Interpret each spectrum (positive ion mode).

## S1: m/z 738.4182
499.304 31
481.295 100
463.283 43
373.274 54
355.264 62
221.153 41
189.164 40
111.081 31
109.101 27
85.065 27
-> Low-mass fragments fit 111.081 C7H11O+, 109.101 C8H13+, 85.065 C5H9O+. Candidate ion formulas, none certain: C35H65NO13P+, score 0.12. Observed at 228 s.

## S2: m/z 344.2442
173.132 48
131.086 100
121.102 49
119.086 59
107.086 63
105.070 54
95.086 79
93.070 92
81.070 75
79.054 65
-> Ion C18H34NO5+, likely [M+NH4]+ of C18H30O5; structure open. (p = 0.89). Observed at 242 s.
Assigned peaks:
  173.132: C13H17+ (loss of C5H17NO5)
  131.086: C10H11+
  121.102: C9H13+
  119.086: C9H11+
  107.086: C8H11+
  105.070: C8H9+
  95.086: C7H11+
  93.070: C7H9+
  81.070: C6H9+
  79.054: C6H7+

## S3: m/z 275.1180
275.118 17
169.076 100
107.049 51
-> Ion C18H15N2O+, likely [M+H]+ of C18H14N2O; structure open. (p = 0.88). Observed at 167 s.
Assigned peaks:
  275.118: precursor
  169.076: C11H9N2+ (loss of C7H6O)
  107.049: C7H7O+ (loss of C11H8N2)

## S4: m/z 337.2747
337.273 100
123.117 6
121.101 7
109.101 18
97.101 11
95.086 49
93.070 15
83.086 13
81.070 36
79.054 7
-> A weak lead: MG 18:2, C21H38O4, [M+H-H2O]+. (p = 0.58). Observed at 308 s.
Assigned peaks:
  337.273: precursor
  123.117: C9H15+
  121.101: C9H13+
  109.101: C8H13+
  97.101: C7H13+
  95.086: C7H11+
  93.070: C7H9+
  83.086: C6H11+
  81.070: C6H9+
  79.054: C6H7+

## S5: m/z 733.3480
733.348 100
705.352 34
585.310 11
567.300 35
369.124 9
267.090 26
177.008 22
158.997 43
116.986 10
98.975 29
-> Mass differences fit CO to 705.352. Candidate ion formulas, none certain: C35H59O12P2+, score 0.12. Observed at 231 s.

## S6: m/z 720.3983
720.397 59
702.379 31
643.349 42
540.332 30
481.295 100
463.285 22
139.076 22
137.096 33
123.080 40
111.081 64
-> Tentative composition C38H58NO12+. Likely class: Steroids and steroid derivatives. (p = 0.78). Observed at 170 s.
Assigned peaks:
  720.397: precursor
  643.349: C36H51O10+ (loss of C2H7NO2)
  540.332: C32H46NO6+ (loss of C6H12O6)
  481.295: C30H41O5+
  463.285: C30H39O4+
  139.076: C8H11O2+
  137.096: C9H13O+
  123.080: C8H11O+
  111.081: C7H11O+

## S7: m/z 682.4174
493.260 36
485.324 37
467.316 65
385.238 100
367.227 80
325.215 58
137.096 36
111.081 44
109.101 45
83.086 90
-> Ion C36H60NO11+, likely [M+NH4]+ of C36H56O11; structure open. Likely class: Steroids and steroid derivatives. A better scan would help confirm this. (p = 0.92). Observed at 174 s.
Assigned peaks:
  385.238: C24H33O4+
  367.227: C24H31O3+
  325.215: C22H29O2+
  137.096: C9H13O+
  111.081: C7H11O+
  109.101: C8H13+
  83.086: C6H11+

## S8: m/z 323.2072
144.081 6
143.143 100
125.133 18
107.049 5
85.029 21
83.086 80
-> Tentative composition C15H31O7+. Likely class: Fatty Acyls. (p = 0.53). Observed at 161 s.
Assigned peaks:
  143.143: C9H19O+ (loss of C6H12O6)
  125.133: C9H17+ (loss of C6H14O7)
  107.049: C7H7O+
  85.029: C4H5O2+
  83.086: C6H11+

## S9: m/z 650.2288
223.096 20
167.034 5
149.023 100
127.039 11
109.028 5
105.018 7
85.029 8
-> Candidate ion formulas, none certain: C27H40NO17+, score 0.87. If right, neutral C27H36O17, [M+NH4]+. Assuming C27H40NO17+: fragments: 223.096 C12H15O4+, 167.034 C8H7O4+, 149.023 C8H5O3+, 127.039 C6H7O3+, 109.028 C6H5O2+, 105.018 C3H5O4+, 85.029 C4H5O2+. Observed at 187 s.

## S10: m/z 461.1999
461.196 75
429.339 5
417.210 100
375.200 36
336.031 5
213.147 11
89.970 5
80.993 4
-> Mass differences fit CO2 to 417.210, C3H2O3 to 375.200. Observed at 189 s.

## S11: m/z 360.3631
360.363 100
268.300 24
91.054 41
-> [M]+ of C25H46N; a weak lead is Cetalkonium, CCCCCCCCCCCCCCCC[N+](C)(C)Cc1ccccc1 or something close to it. Likely class: Benzene and substituted derivatives. (p = 0.66). Observed at 313 s.
Chance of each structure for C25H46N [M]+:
  Cetalkonium, CCCCCCCCCCCCCCCC[N+](C)(C)Cc1ccccc1 (66%)
  something else (34%)
Assigned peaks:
  360.363: precursor
  268.300: C18H38N+ (loss of C7H8)
  91.054: C7H7+

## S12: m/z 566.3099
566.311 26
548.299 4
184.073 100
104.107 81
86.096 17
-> Tentative composition C26H49NO10P+. (p = 0.63). Observed at 185 s.
Assigned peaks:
  566.311: precursor
  548.299: C26H47NO9P+ (loss of H2O)
  184.073: C5H15NO4P+
  104.107: C5H14NO+
  86.096: C5H12N+

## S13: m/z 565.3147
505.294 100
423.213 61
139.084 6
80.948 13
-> Tentative composition C32H46NaO7+. (p = 0.77). Observed at 295 s.
Assigned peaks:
  505.294: C30H42NaO5+ (loss of C2H4O2)
  423.213: C24H32NaO5+ (loss of C8H14O2)

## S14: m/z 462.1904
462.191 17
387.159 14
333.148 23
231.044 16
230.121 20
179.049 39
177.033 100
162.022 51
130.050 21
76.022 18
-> Ion C19H32N3O8S+, likely [M+H]+ of C19H31N3O8S; structure open. Likely class: Carboxylic acids and derivatives. (p = 0.87). Observed at 169 s.
Assigned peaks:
  462.191: precursor
  387.159: C17H27N2O6S+ (loss of C2H5NO2)
  333.148: C14H25N2O5S+ (loss of C5H7NO3)
  230.121: C11H20NO2S+
  162.022: C5H8NO3S+
  130.050: C5H8NO3+
  76.022: C2H6NS+

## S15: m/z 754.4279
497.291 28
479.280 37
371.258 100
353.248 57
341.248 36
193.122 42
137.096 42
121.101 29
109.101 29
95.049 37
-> Low-mass fragments fit 137.096 C9H13O+, 121.101 C9H13+, 109.101 C8H13+, 95.049 C6H7O+. Candidate ion formulas, none certain: C39H65NO11P+, score 0.10. Observed at 212 s.

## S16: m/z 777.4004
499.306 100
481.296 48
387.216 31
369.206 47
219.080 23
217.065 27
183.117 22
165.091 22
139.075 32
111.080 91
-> Low-mass fragments fit 111.080 C7H11O+. Observed at 214 s.

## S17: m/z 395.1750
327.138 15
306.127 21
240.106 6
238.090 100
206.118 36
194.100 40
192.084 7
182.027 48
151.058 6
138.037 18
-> Candidate ion formulas, none certain: C18H27N4O4S+, score 0.37. Observed at 173 s.

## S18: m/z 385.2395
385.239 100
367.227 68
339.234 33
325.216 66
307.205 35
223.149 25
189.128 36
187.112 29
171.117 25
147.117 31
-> Tentative composition C24H33O4+. (p = 0.79). Observed at 265 s.
Assigned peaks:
  385.239: precursor
  367.227: C24H31O3+ (loss of H2O)
  325.216: C22H29O2+ (loss of C2H4O2)
  307.205: C22H27O+ (loss of C2H6O3)
  223.149: C17H19+ (loss of C7H14O4)
  189.128: C13H17O+ (loss of C11H16O3)
  187.112: C13H15O+ (loss of C11H18O3)
  171.117: C13H15+
  147.117: C11H15+

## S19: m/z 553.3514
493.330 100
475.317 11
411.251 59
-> Tentative composition C32H50NaO6+. (p = 0.71). Observed at 280 s.
Assigned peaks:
  493.330: C30H46NaO4+ (loss of C2H4O2)
  475.317: C30H44NaO3+ (loss of C2H6O3)
  411.251: C24H36NaO4+ (loss of C8H14O2)

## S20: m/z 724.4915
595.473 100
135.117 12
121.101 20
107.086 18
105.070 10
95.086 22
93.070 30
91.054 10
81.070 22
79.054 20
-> Tentative composition C40H71NO8P+. (p = 0.86). Observed at 309 s.
Assigned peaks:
  135.117: C10H15+
  121.101: C9H13+
  107.086: C8H11+
  105.070: C8H9+
  95.086: C7H11+
  93.070: C7H9+
  91.054: C7H7+
  81.070: C6H9+
  79.054: C6H7+

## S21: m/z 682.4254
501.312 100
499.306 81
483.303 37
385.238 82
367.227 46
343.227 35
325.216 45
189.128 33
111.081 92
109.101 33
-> Low-mass fragments fit 111.081 C7H11O+, 109.101 C8H13+. Observed at 202 s.

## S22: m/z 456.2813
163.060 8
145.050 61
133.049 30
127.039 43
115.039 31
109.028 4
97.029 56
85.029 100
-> [M+NH4]+ of C20H38O10; a weak lead is CCCCCCCCOC1OC(COC2OC(C)C(O)C(O)C2O)C(O)C(O)C1O or something close to it. Likely class: Fatty Acyls. (p = 0.52). Observed at 200 s.
Assigned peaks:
  163.060: C6H11O5+
  145.050: C6H9O4+
  133.049: C5H9O4+
  127.039: C6H7O3+
  115.039: C5H7O3+
  109.028: C6H5O2+
  97.029: C5H5O2+
  85.029: C4H5O2+

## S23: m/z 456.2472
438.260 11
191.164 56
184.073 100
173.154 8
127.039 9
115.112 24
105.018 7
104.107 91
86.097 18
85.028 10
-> Low-mass fragments fit 173.154 C10H21O2+, 127.039 C6H7O3+, 115.112 C7H15O+, 105.018 C3H5O4+, 104.107 C5H14NO+, 86.097 C5H12N+, 85.028 C4H5O2+. Often a marker: 104.107 (choline); isomers are possible. Candidate ion formulas, none certain: C23H35N3NaO5+, score 0.14. Observed at 189 s.

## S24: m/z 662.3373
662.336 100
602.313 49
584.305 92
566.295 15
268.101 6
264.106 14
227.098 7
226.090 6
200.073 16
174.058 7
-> Tentative composition C35H52NO9S+. (p = 0.82). Observed at 217 s.
Assigned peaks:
  662.336: precursor
  602.313: C33H48NO7S+ (loss of C2H4O2)
  584.305: C33H46NO6S+ (loss of C2H6O3)
  566.295: C33H44NO5S+ (loss of C2H8O4)
  268.101: C13H18NO3S+
  264.106: C14H18NO2S+
  226.090: C11H16NO2S+
  200.073: C9H14NO2S+
  174.058: C7H12NO2S+

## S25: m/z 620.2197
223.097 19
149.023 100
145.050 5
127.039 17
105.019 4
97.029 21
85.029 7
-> Tentative composition C26H38NO16+. (p = 0.81). Observed at 197 s.
Assigned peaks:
  223.097: C12H15O4+
  149.023: C8H5O3+
  145.050: C6H9O4+
  127.039: C6H7O3+
  105.019: C3H5O4+
  97.029: C5H5O2+
  85.029: C4H5O2+

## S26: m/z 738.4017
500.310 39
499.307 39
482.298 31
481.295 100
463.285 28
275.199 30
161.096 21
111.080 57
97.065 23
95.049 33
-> [M+NH4]+ of C38H56O13; a weak lead is Cucurbitacin B 2-O-beta-D-glucoside, CC(=O)OC(C)(C)C=CC(=O)C(C)(O)C1C(O)CC2(C)C3CC=C4C(CC(OC5OC(CO)C(O)C(O)C5O)C(=O)C4(C)C)C3(C)C(=O)CC12C or something close to it. Likely class: Steroids and steroid derivatives. (p = 0.69). Observed at 205 s.
Chance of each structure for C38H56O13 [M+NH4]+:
  Cucurbitacin B 2-O-beta-D-glucoside, CC(=O)OC(C)(C)C=CC(=O)C(C)(O)C1C(O)CC2(C)C3CC=C4C(CC(OC5OC(CO)C(O)C(O)C5O)C(=O)C4(C)C)C3(C)C(=O)CC12C (69%)
  CC(=O)OC(C)(C)C=CC(=O)C(C)(O)C1C(OC2OC(CO)C(O)C(O)C2O)CC2(C)C3CC=C4C(CC(O)C(=O)C4(C)C)C3(C)C(=O)CC12C (8%)
  something else (23%)
Assigned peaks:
  499.307: C30H43O6+
  481.295: C30H41O5+
  161.096: C11H13O+
  111.080: C7H11O+
  97.065: C6H9O+
  95.049: C6H7O+

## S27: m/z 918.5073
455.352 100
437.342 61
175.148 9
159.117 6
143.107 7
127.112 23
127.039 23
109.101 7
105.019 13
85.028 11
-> Low-mass fragments fit 159.117 C12H15+, 143.107 C8H15O2+, 127.112 C8H15O+, 127.039 C6H7O3+, 109.101 C8H13+, 105.019 C3H5O4+, 85.028 C4H5O2+. Observed at 177 s.

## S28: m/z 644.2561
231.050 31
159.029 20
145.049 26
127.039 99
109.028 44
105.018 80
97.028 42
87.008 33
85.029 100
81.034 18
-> Ion C29H42NO15+, likely [M+NH4]+ of C29H38O15; structure open. (p = 0.76). Observed at 216 s.
Assigned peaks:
  231.050: C9H11O7+
  159.029: C6H7O5+
  145.049: C6H9O4+
  127.039: C6H7O3+
  109.028: C6H5O2+
  105.018: C3H5O4+
  97.028: C5H5O2+
  87.008: C3H3O3+
  85.029: C4H5O2+
  81.034: C5H5O+

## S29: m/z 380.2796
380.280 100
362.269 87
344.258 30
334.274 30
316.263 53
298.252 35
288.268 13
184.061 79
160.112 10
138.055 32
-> Ion C22H38NO4+, likely [M+H]+ of C22H37NO4; structure open. (p = 0.86). Observed at 310 s.
Assigned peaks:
  380.280: precursor
  362.269: C22H36NO3+ (loss of H2O)
  344.258: C22H34NO2+ (loss of 2 H2O)
  334.274: C21H36NO2+ (loss of CH2O2)
  316.263: C21H34NO+ (loss of CH2O2 + H2O)
  298.252: C21H32N+ (loss of CH6O4)
  288.268: C20H34N+ (loss of C2H4O4)
  184.061: C8H10NO4+ (loss of C14H28)
  160.112: C11H14N+
  138.055: C7H8NO2+

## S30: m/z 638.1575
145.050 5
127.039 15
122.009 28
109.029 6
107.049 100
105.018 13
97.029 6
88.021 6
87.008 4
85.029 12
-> Low-mass fragments fit 127.039 C6H7O3+, 109.029 C6H5O2+, 107.049 C7H7O+, 105.018 C3H5O4+, 97.029 C5H5O2+, 85.029 C4H5O2+. Candidate ion formulas, none certain: C25H36NO14S2+, score 0.09. Observed at 181 s.

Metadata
Sample origin: Cucumis melo and Pseudomonas chlororaphis
Instrument: Q Exactive
Preparation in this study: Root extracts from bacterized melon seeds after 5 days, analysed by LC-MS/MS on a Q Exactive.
Setting: root position: extremo
Strain: 3610
Time: 5 days
Material: seed root
Title: Bacterized roots 3
